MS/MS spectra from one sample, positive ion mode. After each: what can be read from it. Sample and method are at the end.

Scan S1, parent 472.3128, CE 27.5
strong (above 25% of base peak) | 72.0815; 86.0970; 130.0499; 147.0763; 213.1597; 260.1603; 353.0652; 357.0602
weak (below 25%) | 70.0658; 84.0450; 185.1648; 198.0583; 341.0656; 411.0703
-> Tentative composition C22H42N5O6+.

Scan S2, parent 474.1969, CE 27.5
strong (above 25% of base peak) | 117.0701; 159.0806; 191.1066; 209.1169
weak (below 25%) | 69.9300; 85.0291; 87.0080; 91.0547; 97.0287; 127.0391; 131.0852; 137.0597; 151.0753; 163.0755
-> Tentative composition C21H32NO11+.

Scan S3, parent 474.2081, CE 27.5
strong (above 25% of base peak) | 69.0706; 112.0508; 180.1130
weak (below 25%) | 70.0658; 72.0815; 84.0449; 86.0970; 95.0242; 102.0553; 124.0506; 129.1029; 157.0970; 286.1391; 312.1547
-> Fragments with one fitting formula: 124.0506 C5H6N3O+, 112.0508 C4H6N3O+, 86.0970 C5H12N+. Formula: undetermined. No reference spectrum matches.

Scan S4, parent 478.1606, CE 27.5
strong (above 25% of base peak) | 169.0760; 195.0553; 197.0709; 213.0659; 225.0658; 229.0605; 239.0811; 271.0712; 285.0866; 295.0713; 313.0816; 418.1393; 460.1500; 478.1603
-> Likely formula C25H23N3O7 ([M+H]+, ion C25H24N3O7+).

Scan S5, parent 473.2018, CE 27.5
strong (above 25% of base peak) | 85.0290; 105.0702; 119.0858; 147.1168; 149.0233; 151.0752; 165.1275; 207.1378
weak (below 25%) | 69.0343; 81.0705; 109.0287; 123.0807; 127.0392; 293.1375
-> Fragments with one fitting formula: 165.1275 C11H17O+, 149.0233 C8H5O3+, 147.1168 C11H15+, 127.0392 C6H7O3+, 123.0807 C8H11O+, 119.0858 C9H11+, 105.0702 C8H9+, 85.0290 C4H5O2+. Formula: undetermined. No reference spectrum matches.

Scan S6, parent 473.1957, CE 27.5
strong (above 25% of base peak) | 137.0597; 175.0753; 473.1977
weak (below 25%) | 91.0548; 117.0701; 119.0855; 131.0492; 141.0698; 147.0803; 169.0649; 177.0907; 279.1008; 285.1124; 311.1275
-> Fragments with one fitting formula: 147.0803 C10H11O+, 141.0698 C11H9+, 119.0855 C9H11+, 117.0701 C9H9+, 91.0548 C7H7+. Formula: undetermined. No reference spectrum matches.

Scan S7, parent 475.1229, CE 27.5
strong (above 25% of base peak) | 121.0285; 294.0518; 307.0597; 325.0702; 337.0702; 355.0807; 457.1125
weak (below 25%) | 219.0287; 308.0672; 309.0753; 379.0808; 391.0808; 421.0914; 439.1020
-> Precursor loses H2O to 457.1125, 2 H2O to 439.1020, 3 H2O to 421.0914. Likely formula C23H22O11 ([M+H]+, ion C23H23O11+).

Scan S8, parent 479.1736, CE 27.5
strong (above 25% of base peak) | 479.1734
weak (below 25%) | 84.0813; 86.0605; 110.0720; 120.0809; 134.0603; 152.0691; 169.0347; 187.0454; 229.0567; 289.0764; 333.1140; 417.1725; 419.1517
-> Fragments with one fitting formula: 120.0809 C8H10N+, 86.0605 C4H8NO+, 84.0813 C5H10N+. Formula: undetermined. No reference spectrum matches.

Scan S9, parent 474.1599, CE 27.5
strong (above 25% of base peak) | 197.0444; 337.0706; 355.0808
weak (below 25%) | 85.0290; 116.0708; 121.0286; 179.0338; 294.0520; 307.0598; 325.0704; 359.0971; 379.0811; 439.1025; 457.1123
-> Tentative composition C20H28NO12+.

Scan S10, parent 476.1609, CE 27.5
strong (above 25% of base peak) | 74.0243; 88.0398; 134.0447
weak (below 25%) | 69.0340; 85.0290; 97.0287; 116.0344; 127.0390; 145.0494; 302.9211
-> Fragments with one fitting formula: 127.0390 C6H7O3+, 116.0344 C4H6NO3+, 88.0398 C3H6NO2+, 85.0290 C4H5O2+. Formula: undetermined. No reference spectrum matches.

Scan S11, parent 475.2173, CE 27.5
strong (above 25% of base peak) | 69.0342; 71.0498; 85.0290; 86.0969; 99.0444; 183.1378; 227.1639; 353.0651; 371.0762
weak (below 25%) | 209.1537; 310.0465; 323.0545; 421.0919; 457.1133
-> Fragments with one fitting formula: 99.0444 C5H7O2+, 86.0969 C5H12N+, 85.0290 C4H5O2+. Formula: undetermined. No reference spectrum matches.

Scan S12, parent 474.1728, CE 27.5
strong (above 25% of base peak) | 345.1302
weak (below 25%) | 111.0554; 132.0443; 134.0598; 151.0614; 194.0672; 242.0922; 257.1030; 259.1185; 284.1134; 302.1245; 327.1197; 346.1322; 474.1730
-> Precursor loses C5H7NO3 to 345.1302. Tentative composition C20H24N7O7+.

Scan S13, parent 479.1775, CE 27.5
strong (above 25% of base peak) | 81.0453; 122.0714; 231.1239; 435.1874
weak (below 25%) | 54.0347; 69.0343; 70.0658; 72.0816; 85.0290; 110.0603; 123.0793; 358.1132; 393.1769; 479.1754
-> Fragments with one fitting formula: 122.0714 C6H8N3+, 110.0603 C6H8NO+, 81.0453 C4H5N2+. Formula: undetermined. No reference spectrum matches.

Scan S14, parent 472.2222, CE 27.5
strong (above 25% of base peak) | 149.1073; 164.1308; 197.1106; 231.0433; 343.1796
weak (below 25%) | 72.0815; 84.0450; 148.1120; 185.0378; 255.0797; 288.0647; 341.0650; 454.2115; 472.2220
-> Precursor loses C5H7NO3 to 343.1796. Fragments with one fitting formula: 149.1073 C9H13N2+, 148.1120 C10H14N+, 84.0450 C4H6NO+. Ranked ion formulas (unconfirmed): C20H34N5O6S+ (86% of fragment height). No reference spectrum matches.

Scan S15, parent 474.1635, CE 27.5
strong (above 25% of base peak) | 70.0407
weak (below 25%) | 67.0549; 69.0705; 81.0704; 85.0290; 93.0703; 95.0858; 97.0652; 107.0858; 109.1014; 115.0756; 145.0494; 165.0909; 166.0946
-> Tentative composition C20H29ClN3O8+.
Candidates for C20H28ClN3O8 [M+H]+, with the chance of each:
- CC(C)(CO)C(OC1OC(CO)C(O)C(O)C1O)C(Oc1ccc(Cl)cc1)n1cncn1 (in silico), p=0.14
- CC(C)(COC1OC(CO)C(O)C(O)C1O)C(O)C(Oc1ccc(Cl)cc1)n1cncn1, p=0.07
- other, p=0.79

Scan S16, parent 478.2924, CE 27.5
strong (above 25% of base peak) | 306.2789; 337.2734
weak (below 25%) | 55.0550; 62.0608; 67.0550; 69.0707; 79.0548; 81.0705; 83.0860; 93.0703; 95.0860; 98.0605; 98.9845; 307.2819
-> Precursor loses C2H8NO4P to 337.2734. Likely GP-NAE 18:2, CCCCCC=CCC=CCCCCCCCC(=O)NCCOP(=O)(O)OCC(O)CO or a close isomer (C23H44NO7P, [M+H]+). Class: Glycerophospholipids.
Candidates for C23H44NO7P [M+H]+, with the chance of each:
- GP-NAE 18:2, CCCCCC=CCC=CCCCCCCCC(=O)NCCOP(=O)(O)OCC(O)CO, p=0.73
- other, p=0.27

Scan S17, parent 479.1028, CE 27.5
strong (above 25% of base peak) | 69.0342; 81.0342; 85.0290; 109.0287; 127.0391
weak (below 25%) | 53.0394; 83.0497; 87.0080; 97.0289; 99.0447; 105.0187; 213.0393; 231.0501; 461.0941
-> Precursor loses H2O to 461.0941. Likely formula C18H22O15 ([M+H]+, ion C18H23O15+).

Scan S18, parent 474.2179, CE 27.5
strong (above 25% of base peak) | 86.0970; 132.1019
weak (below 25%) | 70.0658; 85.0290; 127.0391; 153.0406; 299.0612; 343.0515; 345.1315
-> Fragments with one fitting formula: 132.1019 C6H14NO2+, 86.0970 C5H12N+. Formula: undetermined. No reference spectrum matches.

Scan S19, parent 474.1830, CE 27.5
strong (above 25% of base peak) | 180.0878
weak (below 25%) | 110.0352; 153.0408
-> Formula: undetermined. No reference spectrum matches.

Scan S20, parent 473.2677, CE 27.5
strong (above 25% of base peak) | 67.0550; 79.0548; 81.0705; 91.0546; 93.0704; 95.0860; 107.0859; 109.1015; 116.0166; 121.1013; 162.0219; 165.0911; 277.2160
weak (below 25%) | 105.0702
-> Likely formula C23H40N2O6S ([M+H]+, ion C23H41N2O6S+).

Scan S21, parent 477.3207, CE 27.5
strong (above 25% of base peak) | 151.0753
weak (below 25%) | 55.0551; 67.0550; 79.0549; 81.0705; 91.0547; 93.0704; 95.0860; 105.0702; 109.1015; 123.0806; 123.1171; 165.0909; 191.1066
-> Likely formula C28H44O6 ([M+H]+, ion C28H45O6+). Class: Prenol lipids.

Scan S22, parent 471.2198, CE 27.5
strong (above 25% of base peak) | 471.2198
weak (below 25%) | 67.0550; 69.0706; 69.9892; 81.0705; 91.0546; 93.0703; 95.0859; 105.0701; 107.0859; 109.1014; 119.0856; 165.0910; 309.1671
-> Precursor loses C6H10O5 to 309.1671. Fragments with one fitting formula: 119.0856 C9H11+, 109.1014 C8H13+, 107.0859 C8H11+, 105.0701 C8H9+, 95.0859 C7H11+, 93.0703 C7H9+, 91.0546 C7H7+, 81.0705 C6H9+. Formula: undetermined. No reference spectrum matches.

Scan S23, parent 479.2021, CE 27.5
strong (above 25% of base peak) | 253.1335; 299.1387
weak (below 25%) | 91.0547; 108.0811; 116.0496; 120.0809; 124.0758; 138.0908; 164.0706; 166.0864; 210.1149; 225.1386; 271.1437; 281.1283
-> Precursor loses C6H12O6 to 299.1387. Tentative composition C23H31N2O9+.

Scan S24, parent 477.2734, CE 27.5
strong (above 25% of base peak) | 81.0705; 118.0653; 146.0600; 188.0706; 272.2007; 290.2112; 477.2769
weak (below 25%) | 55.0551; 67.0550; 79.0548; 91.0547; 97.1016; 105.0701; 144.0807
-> Tentative composition C29H37N2O4+.

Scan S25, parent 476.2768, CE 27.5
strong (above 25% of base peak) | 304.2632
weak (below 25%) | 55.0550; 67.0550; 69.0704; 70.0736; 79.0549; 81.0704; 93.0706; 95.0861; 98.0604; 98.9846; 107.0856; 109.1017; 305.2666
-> Likely GP-NAE 18:3, CCC=CCC=CCC=CCCCCCCCC(=O)NCCOP(=O)(O)OCC(O)CO or a close isomer (C23H42NO7P, [M+H]+). Class: Glycerophospholipids.
Candidates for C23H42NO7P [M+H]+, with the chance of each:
- GP-NAE 18:3, CCC=CCC=CCC=CCCCCCCCC(=O)NCCOP(=O)(O)OCC(O)CO, p=0.70
- other, p=0.30

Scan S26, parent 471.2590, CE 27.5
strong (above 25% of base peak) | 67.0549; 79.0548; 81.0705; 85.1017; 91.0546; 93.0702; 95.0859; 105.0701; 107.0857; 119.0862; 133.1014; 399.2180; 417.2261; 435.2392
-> Precursor loses 2 H2O to 435.2392. Tentative composition C24H39O9+.

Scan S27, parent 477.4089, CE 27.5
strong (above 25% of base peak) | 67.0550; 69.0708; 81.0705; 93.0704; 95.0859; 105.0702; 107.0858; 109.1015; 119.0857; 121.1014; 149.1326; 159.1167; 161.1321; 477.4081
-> Fragments with one fitting formula: 121.1014 C9H13+, 119.0857 C9H11+, 109.1015 C8H13+, 107.0858 C8H11+, 105.0702 C8H9+, 95.0859 C7H11+, 93.0704 C7H9+, 81.0705 C6H9+. Ranked ion formulas (unconfirmed): C34H53O+ (87% of fragment height). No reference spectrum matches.

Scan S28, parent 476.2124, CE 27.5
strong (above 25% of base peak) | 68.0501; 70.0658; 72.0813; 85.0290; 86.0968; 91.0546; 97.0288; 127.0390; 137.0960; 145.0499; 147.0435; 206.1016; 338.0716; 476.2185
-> Tentative composition C21H34NO11+.

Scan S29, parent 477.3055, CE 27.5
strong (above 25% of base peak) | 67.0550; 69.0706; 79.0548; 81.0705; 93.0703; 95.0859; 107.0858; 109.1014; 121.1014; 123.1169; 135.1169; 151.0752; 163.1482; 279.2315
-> Fragments with one fitting formula: 135.1169 C10H15+, 123.1169 C9H15+, 109.1014 C8H13+, 107.0858 C8H11+, 95.0859 C7H11+, 93.0703 C7H9+, 81.0705 C6H9+, 79.0548 C6H7+. Formula: undetermined. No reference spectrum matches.

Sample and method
Study organism: Passiflora edulis
Mass spectrometer: Q Exactive
Dataset: Reference metabolome of Passiflora edulis, several tissues, redundant spectra removed
